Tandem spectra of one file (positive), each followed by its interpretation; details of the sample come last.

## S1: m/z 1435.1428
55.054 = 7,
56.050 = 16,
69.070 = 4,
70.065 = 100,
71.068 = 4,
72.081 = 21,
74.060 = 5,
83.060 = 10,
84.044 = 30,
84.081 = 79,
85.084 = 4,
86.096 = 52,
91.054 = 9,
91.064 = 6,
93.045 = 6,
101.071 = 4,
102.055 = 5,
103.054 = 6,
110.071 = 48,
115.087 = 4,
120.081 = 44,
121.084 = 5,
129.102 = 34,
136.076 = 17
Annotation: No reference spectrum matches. No confident formula. By mass alone: 136.076 C8H10NO+, 129.102 C6H13N2O+, 120.081 C8H10N+, 110.071 C5H8N3+, 103.054 C8H7+, 102.055 C4H8NO2+, 93.045 C5H5N2+, 91.054 C7H7+, 86.096 C5H12N+, 84.081 C5H10N+, 84.044 C4H6NO+, 83.060 C4H7N2+, 74.060 C3H8NO+, 72.081 C4H10N+, 70.065 C4H8N+, 56.050 C3H6N+, 55.054 C4H7+. Commonly read as 136.076 (tyrosine immonium), 120.081 (phenylalanine immonium), 110.071 (histidine immonium), though other structures fit. RT = 310 s

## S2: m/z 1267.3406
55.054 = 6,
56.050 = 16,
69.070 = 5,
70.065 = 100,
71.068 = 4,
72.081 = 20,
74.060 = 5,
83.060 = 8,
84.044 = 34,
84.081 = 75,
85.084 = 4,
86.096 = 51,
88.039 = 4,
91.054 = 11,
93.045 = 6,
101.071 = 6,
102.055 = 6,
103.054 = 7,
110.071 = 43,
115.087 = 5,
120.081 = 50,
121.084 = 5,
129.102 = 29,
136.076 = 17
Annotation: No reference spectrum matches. No confident formula. By mass alone: 136.076 C8H10NO+, 129.102 C6H13N2O+, 120.081 C8H10N+, 110.071 C5H8N3+, 103.054 C8H7+, 102.055 C4H8NO2+, 101.071 C4H9N2O+, 93.045 C5H5N2+, 91.054 C7H7+, 86.096 C5H12N+, 84.081 C5H10N+, 84.044 C4H6NO+, 83.060 C4H7N2+, 72.081 C4H10N+, 70.065 C4H8N+, 56.050 C3H6N+, 55.054 C4H7+. Commonly read as 136.076 (tyrosine immonium), 120.081 (phenylalanine immonium), 110.071 (histidine immonium), though other structures fit. RT = 310 s

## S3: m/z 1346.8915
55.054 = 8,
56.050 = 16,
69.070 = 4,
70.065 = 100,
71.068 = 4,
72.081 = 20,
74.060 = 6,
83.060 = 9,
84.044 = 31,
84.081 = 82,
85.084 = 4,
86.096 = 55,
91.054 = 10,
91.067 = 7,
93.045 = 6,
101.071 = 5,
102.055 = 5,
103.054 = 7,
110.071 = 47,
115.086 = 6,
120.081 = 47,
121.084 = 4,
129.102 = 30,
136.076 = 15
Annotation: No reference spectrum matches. No confident formula. By mass alone: 136.076 C8H10NO+, 129.102 C6H13N2O+, 120.081 C8H10N+, 115.086 C5H11N2O+, 110.071 C5H8N3+, 103.054 C8H7+, 102.055 C4H8NO2+, 101.071 C4H9N2O+, 93.045 C5H5N2+, 91.054 C7H7+, 86.096 C5H12N+, 84.081 C5H10N+, 84.044 C4H6NO+, 83.060 C4H7N2+, 74.060 C3H8NO+, 72.081 C4H10N+, 70.065 C4H8N+, 56.050 C3H6N+, 55.054 C4H7+. Commonly read as 120.081 (phenylalanine immonium), 110.071 (histidine immonium), 86.096 (leucine or isoleucine immonium), though other structures fit. RT = 310 s

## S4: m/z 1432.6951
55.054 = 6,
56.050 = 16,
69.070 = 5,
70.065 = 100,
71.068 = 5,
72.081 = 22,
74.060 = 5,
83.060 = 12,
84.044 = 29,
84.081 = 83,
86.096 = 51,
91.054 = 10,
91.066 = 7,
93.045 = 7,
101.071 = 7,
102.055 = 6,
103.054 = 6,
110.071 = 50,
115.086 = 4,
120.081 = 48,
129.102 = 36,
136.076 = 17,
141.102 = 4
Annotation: Best ion formula, uncertain: C61H99N15NaO23+. Another ion of the same compound would help confirm this. RT = 310 s.
Annotated peaks: 55.054 C4H7+; 56.050 C3H6N+; 69.070 C5H9+; 70.065 C4H8N+; 72.081 C4H10N+; 74.060 C3H8NO+; 83.060 C4H7N2+; 84.044 C4H6NO+; 84.081 C5H10N+; 86.096 C5H12N+; 91.054 C7H7+; 93.045 C5H5N2+; 101.071 C4H9N2O+; 102.055 C4H8NO2+; 103.054 C8H7+; 110.071 C5H8N3+; 115.086 C5H11N2O+; 120.081 C8H10N+; 129.102 C6H13N2O+; 136.076 C8H10NO+; 141.102 C7H13N2O+

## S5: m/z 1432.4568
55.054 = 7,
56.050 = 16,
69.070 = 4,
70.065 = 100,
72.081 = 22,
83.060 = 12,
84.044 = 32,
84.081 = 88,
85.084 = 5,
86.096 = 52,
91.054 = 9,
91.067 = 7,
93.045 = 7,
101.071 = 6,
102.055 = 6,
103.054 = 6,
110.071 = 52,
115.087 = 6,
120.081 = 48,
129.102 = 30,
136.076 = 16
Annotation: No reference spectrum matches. No confident formula. By mass alone: 136.076 C8H10NO+, 129.102 C6H13N2O+, 120.081 C8H10N+, 115.087 C5H11N2O+, 110.071 C5H8N3+, 103.054 C8H7+, 102.055 C4H8NO2+, 101.071 C4H9N2O+, 93.045 C5H5N2+, 91.054 C7H7+, 86.096 C5H12N+, 84.081 C5H10N+, 84.044 C4H6NO+, 83.060 C4H7N2+, 72.081 C4H10N+, 70.065 C4H8N+, 56.050 C3H6N+, 55.054 C4H7+. Commonly read as 136.076 (tyrosine immonium), 120.081 (phenylalanine immonium), 110.071 (histidine immonium), though other structures fit. RT = 310 s

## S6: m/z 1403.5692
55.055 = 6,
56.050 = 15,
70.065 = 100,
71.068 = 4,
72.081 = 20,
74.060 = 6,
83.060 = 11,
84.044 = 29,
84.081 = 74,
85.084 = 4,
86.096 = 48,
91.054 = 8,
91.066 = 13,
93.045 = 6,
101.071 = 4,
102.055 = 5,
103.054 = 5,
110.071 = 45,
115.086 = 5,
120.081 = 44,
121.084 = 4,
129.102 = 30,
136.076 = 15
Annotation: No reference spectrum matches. No confident formula. By mass alone: 136.076 C8H10NO+, 129.102 C6H13N2O+, 120.081 C8H10N+, 110.071 C5H8N3+, 103.054 C8H7+, 93.045 C5H5N2+, 91.054 C7H7+, 86.096 C5H12N+, 84.081 C5H10N+, 84.044 C4H6NO+, 83.060 C4H7N2+, 74.060 C3H8NO+, 72.081 C4H10N+, 70.065 C4H8N+, 56.050 C3H6N+, 55.055 C4H7+. Commonly read as 136.076 (tyrosine immonium), 120.081 (phenylalanine immonium), 110.071 (histidine immonium), though other structures fit. RT = 310 s

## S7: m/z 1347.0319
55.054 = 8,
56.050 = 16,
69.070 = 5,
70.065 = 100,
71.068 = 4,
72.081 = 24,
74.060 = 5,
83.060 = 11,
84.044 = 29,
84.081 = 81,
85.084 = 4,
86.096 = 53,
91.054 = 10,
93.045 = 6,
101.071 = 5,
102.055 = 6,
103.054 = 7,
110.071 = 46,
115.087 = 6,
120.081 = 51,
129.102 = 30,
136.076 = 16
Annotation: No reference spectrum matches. No confident formula. By mass alone: 136.076 C8H10NO+, 129.102 C6H13N2O+, 120.081 C8H10N+, 115.087 C5H11N2O+, 110.071 C5H8N3+, 103.054 C8H7+, 102.055 C4H8NO2+, 101.071 C4H9N2O+, 93.045 C5H5N2+, 91.054 C7H7+, 86.096 C5H12N+, 84.081 C5H10N+, 84.044 C4H6NO+, 83.060 C4H7N2+, 74.060 C3H8NO+, 72.081 C4H10N+, 70.065 C4H8N+, 69.070 C5H9+, 56.050 C3H6N+, 55.054 C4H7+. Commonly read as 136.076 (tyrosine immonium), 120.081 (phenylalanine immonium), 110.071 (histidine immonium), though other structures fit. RT = 311 s

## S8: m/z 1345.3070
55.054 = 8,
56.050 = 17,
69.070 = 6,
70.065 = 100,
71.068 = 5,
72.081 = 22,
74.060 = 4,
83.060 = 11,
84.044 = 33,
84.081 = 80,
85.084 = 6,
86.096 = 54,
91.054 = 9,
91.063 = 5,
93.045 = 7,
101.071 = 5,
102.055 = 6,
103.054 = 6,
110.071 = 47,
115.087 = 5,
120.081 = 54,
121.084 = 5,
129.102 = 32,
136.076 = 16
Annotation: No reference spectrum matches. No confident formula. By mass alone: 136.076 C8H10NO+, 129.102 C6H13N2O+, 120.081 C8H10N+, 110.071 C5H8N3+, 103.054 C8H7+, 102.055 C4H8NO2+, 101.071 C4H9N2O+, 93.045 C5H5N2+, 91.054 C7H7+, 86.096 C5H12N+, 84.081 C5H10N+, 84.044 C4H6NO+, 83.060 C4H7N2+, 72.081 C4H10N+, 70.065 C4H8N+, 69.070 C5H9+, 56.050 C3H6N+, 55.054 C4H7+. Commonly read as 136.076 (tyrosine immonium), 120.081 (phenylalanine immonium), 110.071 (histidine immonium), though other structures fit. RT = 311 s

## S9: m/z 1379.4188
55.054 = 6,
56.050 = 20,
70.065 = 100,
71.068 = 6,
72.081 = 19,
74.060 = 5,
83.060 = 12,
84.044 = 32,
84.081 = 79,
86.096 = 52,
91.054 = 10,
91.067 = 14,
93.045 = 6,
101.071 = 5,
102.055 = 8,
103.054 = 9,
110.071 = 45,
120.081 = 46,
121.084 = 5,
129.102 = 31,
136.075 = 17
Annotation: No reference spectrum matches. No confident formula. By mass alone: 136.075 C8H10NO+, 129.102 C6H13N2O+, 120.081 C8H10N+, 110.071 C5H8N3+, 103.054 C8H7+, 102.055 C4H8NO2+, 93.045 C5H5N2+, 91.054 C7H7+, 86.096 C5H12N+, 84.081 C5H10N+, 84.044 C4H6NO+, 83.060 C4H7N2+, 74.060 C3H8NO+, 72.081 C4H10N+, 70.065 C4H8N+, 56.050 C3H6N+, 55.054 C4H7+. Commonly read as 136.075 (tyrosine immonium), 120.081 (phenylalanine immonium), 110.071 (histidine immonium), though other structures fit. RT = 311 s

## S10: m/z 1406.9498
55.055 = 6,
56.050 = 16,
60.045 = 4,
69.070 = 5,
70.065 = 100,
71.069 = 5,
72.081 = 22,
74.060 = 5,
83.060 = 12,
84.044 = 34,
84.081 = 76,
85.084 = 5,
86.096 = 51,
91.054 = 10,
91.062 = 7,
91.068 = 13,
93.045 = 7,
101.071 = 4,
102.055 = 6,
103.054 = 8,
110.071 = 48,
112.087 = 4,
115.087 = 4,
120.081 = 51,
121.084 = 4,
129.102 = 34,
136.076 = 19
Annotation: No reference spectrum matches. No confident formula. By mass alone: 136.076 C8H10NO+, 129.102 C6H13N2O+, 120.081 C8H10N+, 110.071 C5H8N3+, 103.054 C8H7+, 102.055 C4H8NO2+, 93.045 C5H5N2+, 91.054 C7H7+, 86.096 C5H12N+, 84.081 C5H10N+, 84.044 C4H6NO+, 83.060 C4H7N2+, 72.081 C4H10N+, 70.065 C4H8N+, 69.070 C5H9+, 56.050 C3H6N+, 55.055 C4H7+. Commonly read as 136.076 (tyrosine immonium), 120.081 (phenylalanine immonium), 110.071 (histidine immonium), though other structures fit. RT = 311 s

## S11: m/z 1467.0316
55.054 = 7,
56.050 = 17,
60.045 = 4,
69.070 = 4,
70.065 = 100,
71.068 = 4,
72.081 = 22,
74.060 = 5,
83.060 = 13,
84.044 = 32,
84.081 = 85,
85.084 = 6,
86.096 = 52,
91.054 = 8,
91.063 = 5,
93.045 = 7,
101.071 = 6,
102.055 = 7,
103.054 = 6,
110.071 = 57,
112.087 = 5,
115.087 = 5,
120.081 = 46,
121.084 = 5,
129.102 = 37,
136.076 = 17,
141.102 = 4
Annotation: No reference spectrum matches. No confident formula. By mass alone: 136.076 C8H10NO+, 129.102 C6H13N2O+, 120.081 C8H10N+, 115.087 C5H11N2O+, 110.071 C5H8N3+, 103.054 C8H7+, 102.055 C4H8NO2+, 101.071 C4H9N2O+, 93.045 C5H5N2+, 91.054 C7H7+, 86.096 C5H12N+, 84.081 C5H10N+, 84.044 C4H6NO+, 83.060 C4H7N2+, 72.081 C4H10N+, 70.065 C4H8N+, 56.050 C3H6N+, 55.054 C4H7+. Commonly read as 136.076 (tyrosine immonium), 120.081 (phenylalanine immonium), 110.071 (histidine immonium), though other structures fit. RT = 312 s

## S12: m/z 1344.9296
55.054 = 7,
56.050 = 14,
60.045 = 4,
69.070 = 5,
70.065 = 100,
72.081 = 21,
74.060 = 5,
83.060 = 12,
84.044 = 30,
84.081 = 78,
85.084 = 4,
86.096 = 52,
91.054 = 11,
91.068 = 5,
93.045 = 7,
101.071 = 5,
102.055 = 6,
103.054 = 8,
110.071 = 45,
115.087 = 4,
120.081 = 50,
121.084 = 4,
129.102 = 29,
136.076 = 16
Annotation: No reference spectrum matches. No confident formula. By mass alone: 136.076 C8H10NO+, 129.102 C6H13N2O+, 120.081 C8H10N+, 110.071 C5H8N3+, 103.054 C8H7+, 102.055 C4H8NO2+, 101.071 C4H9N2O+, 93.045 C5H5N2+, 91.054 C7H7+, 86.096 C5H12N+, 84.081 C5H10N+, 84.044 C4H6NO+, 83.060 C4H7N2+, 74.060 C3H8NO+, 72.081 C4H10N+, 70.065 C4H8N+, 56.050 C3H6N+, 55.054 C4H7+. Commonly read as 136.076 (tyrosine immonium), 120.081 (phenylalanine immonium), 110.071 (histidine immonium), though other structures fit. RT = 312 s

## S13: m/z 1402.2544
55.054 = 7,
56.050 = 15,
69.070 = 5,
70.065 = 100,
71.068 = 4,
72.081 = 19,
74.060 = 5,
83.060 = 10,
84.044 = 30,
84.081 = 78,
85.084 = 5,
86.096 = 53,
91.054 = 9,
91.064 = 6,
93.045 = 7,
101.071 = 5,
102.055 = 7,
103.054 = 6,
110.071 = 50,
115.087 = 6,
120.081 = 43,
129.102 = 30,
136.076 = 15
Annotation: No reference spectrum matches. No confident formula. By mass alone: 136.076 C8H10NO+, 129.102 C6H13N2O+, 120.081 C8H10N+, 115.087 C5H11N2O+, 110.071 C5H8N3+, 103.054 C8H7+, 102.055 C4H8NO2+, 101.071 C4H9N2O+, 93.045 C5H5N2+, 91.054 C7H7+, 86.096 C5H12N+, 84.081 C5H10N+, 84.044 C4H6NO+, 83.060 C4H7N2+, 72.081 C4H10N+, 70.065 C4H8N+, 56.050 C3H6N+, 55.054 C4H7+. Commonly read as 136.076 (tyrosine immonium), 120.081 (phenylalanine immonium), 110.071 (histidine immonium), though other structures fit. RT = 312 s

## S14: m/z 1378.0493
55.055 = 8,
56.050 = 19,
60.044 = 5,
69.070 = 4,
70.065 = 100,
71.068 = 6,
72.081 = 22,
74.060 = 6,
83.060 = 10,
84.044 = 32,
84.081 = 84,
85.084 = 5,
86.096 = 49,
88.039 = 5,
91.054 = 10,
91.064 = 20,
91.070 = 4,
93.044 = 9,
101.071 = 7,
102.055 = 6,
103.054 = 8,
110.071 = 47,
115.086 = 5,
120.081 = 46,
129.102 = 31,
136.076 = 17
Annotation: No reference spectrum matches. No confident formula. By mass alone: 136.076 C8H10NO+, 129.102 C6H13N2O+, 120.081 C8H10N+, 110.071 C5H8N3+, 103.054 C8H7+, 102.055 C4H8NO2+, 101.071 C4H9N2O+, 93.044 C5H5N2+, 91.054 C7H7+, 86.096 C5H12N+, 84.081 C5H10N+, 84.044 C4H6NO+, 83.060 C4H7N2+, 74.060 C3H8NO+, 72.081 C4H10N+, 70.065 C4H8N+, 56.050 C3H6N+, 55.055 C4H7+. Commonly read as 136.076 (tyrosine immonium), 120.081 (phenylalanine immonium), 110.071 (histidine immonium), though other structures fit. RT = 312 s

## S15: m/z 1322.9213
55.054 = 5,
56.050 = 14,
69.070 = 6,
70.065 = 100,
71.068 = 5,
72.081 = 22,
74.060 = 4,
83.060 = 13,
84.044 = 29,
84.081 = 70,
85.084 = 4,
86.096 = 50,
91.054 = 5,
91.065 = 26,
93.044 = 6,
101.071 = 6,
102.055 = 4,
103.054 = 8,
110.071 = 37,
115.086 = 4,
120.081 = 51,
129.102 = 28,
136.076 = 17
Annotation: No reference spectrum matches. No confident formula. By mass alone: 136.076 C8H10NO+, 129.102 C6H13N2O+, 120.081 C8H10N+, 110.071 C5H8N3+, 103.054 C8H7+, 101.071 C4H9N2O+, 93.044 C5H5N2+, 91.054 C7H7+, 86.096 C5H12N+, 84.081 C5H10N+, 84.044 C4H6NO+, 83.060 C4H7N2+, 72.081 C4H10N+, 70.065 C4H8N+, 69.070 C5H9+, 56.050 C3H6N+, 55.054 C4H7+. Commonly read as 136.076 (tyrosine immonium), 120.081 (phenylalanine immonium), 110.071 (histidine immonium), though other structures fit. RT = 313 s

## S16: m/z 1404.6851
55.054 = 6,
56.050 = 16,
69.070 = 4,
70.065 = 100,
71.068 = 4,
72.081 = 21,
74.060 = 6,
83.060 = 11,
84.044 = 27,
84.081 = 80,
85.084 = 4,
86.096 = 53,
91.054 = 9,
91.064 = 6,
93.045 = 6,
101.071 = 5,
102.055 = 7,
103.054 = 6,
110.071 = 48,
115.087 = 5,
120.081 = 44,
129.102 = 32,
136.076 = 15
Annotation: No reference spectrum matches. No confident formula. By mass alone: 136.076 C8H10NO+, 129.102 C6H13N2O+, 120.081 C8H10N+, 115.087 C5H11N2O+, 110.071 C5H8N3+, 103.054 C8H7+, 102.055 C4H8NO2+, 101.071 C4H9N2O+, 93.045 C5H5N2+, 91.054 C7H7+, 86.096 C5H12N+, 84.081 C5H10N+, 84.044 C4H6NO+, 83.060 C4H7N2+, 74.060 C3H8NO+, 72.081 C4H10N+, 70.065 C4H8N+, 56.050 C3H6N+, 55.054 C4H7+. Commonly read as 136.076 (tyrosine immonium), 120.081 (phenylalanine immonium), 110.071 (histidine immonium), though other structures fit. RT = 313 s

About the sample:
Sample origin: Mus musculus
Acquired on: Q Exactive
Preparation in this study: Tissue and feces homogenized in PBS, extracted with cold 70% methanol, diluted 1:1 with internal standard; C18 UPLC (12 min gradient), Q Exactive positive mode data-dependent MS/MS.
Genotype: Baat knockout
Material: blood serum
Extract: 70% methanol
Study: BAAT knockout mouse metabolome
Keywords: Mouse, bile acid, BAAT
Accession: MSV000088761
